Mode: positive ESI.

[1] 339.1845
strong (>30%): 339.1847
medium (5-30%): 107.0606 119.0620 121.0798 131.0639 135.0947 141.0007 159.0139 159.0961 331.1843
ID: Fragments with one fitting formula: 107.0606 C6H7N2+. It comes off at 4.8 min.

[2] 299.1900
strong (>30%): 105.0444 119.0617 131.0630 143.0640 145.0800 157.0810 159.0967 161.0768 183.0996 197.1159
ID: No annotation. It comes off at 4.8 min.

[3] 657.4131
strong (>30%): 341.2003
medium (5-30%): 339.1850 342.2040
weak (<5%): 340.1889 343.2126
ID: Ranked ion formulas (unconfirmed): C37H57N2O8+ 0.09. It comes off at 4.8 min.

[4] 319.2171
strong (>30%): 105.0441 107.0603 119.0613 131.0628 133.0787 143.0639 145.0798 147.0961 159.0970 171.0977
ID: Fragments with one fitting formula: 107.0603 C6H7N2+. It comes off at 4.9 min.

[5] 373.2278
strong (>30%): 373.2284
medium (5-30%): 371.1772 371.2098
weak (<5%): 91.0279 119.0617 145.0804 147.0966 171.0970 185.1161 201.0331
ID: No confident match or formula. It comes off at 4.9 min.

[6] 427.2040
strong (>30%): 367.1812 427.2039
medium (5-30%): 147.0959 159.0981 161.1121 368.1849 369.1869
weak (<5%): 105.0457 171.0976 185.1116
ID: Ion formula probably C24H28FN2O4+. Estimated probability 0.62. It comes off at 5.0 min.
Assigned peaks: 427.2039: precursor | 367.1812: C22H24FN2O2+

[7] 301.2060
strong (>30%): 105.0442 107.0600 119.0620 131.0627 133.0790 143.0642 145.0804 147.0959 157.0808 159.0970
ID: No confident match or formula. It comes off at 5.0 min.

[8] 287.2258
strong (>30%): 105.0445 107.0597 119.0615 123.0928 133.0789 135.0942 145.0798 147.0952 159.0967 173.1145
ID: Unknown. It comes off at 5.0 min.

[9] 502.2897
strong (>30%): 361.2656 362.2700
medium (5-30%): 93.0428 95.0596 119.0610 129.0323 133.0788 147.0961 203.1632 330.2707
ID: Unknown. It comes off at 5.0 min.

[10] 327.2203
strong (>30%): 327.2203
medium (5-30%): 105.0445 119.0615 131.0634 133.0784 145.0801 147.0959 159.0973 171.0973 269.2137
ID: Fragments with one fitting formula: 105.0445 C6H5N2+. It comes off at 5.1 min.

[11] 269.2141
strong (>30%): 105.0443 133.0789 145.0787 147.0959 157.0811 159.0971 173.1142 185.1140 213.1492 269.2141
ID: No annotation. It comes off at 5.1 min.

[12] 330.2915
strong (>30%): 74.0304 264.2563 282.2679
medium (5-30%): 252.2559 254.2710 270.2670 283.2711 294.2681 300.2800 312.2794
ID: Losses from the precursor: H2O to 312.2794, CH2O to 300.2800. It comes off at 5.2 min.

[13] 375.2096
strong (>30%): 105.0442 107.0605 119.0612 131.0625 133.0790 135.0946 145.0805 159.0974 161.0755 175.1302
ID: Fragments with one fitting formula: 107.0605 C6H7N2+, 105.0442 C6H5N2+. It comes off at 5.2 min.

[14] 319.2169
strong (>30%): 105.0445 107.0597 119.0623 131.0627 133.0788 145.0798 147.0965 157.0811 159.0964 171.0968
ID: Fragments with one fitting formula: 105.0445 C6H5N2+. It comes off at 5.2 min.

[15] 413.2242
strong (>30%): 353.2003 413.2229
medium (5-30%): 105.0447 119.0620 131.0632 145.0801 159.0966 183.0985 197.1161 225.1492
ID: Fragments with one fitting formula: 105.0447 C6H5N2+. It comes off at 5.3 min.

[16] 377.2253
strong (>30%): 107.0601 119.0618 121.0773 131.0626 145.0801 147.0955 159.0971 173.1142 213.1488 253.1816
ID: Fragments with one fitting formula: 107.0601 C6H7N2+. It comes off at 5.4 min.

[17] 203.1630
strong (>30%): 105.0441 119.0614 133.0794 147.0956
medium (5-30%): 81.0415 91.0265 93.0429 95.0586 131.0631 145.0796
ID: No annotation. It comes off at 5.4 min.

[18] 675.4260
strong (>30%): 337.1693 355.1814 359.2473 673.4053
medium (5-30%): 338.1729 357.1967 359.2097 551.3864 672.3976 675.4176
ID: No confident match or formula. It comes off at 5.4 min.

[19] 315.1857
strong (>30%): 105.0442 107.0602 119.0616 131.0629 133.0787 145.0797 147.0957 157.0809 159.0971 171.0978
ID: Fragments with one fitting formula: 107.0602 C6H7N2+, 105.0442 C6H5N2+. It comes off at 5.4 min.

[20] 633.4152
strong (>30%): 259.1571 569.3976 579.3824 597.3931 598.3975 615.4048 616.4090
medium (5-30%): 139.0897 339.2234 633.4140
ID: The ion is C40H57O6+. This ion alone may not settle the call. It comes off at 5.5 min.

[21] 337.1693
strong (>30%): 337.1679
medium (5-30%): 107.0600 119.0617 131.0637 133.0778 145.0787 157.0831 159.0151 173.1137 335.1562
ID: Fragments with one fitting formula: 107.0600 C6H7N2+. It comes off at 5.5 min.

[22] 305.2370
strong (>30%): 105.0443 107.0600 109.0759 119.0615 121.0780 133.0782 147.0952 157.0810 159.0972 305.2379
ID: Fragments with one fitting formula: 105.0443 C6H5N2+. It comes off at 5.5 min.

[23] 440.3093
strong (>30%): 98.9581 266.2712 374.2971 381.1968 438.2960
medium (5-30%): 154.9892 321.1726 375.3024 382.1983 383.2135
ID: Unassigned. It comes off at 5.5 min.

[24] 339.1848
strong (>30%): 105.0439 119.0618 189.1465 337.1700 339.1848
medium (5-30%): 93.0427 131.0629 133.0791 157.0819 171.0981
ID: Not annotated. It comes off at 5.5 min.

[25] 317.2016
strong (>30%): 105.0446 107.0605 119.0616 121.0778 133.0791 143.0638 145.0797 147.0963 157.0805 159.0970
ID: Fragments with one fitting formula: 107.0605 C6H7N2+, 105.0446 C6H5N2+. It comes off at 5.5 min.

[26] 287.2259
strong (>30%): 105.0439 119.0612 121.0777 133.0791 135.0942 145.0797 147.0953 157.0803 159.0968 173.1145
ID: No annotation. It comes off at 5.5 min.

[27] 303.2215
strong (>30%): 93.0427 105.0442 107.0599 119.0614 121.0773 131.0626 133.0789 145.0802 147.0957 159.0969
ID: Unknown. It comes off at 5.5 min.

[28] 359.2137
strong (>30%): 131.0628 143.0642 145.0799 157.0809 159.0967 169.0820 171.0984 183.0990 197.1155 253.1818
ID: Unassigned. It comes off at 5.6 min.

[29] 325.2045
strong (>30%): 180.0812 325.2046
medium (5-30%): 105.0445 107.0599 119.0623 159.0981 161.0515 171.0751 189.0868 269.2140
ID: Fragments with one fitting formula: 107.0599 C6H7N2+, 105.0445 C6H5N2+. It comes off at 5.6 min.

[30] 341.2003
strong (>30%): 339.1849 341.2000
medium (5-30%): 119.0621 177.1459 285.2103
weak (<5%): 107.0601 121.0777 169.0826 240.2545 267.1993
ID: Fragments with one fitting formula: 107.0601 C6H7N2+. It comes off at 5.6 min.

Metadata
Organism or sample type: Sarcophyton glaucum
Instrument: maXis
Latitude and longitude as deposited: 7.18 N, 134.36 E
Setting: Wonder Channel
Strain: S. glaucum clade F
Material: soft coral crude extract
Method: C18 reverse phase, ESI positive, maXis
Extract: dichloromethane-methanol (1:1)
Dataset: Sarcophyton coral samples from Palau
MassIVE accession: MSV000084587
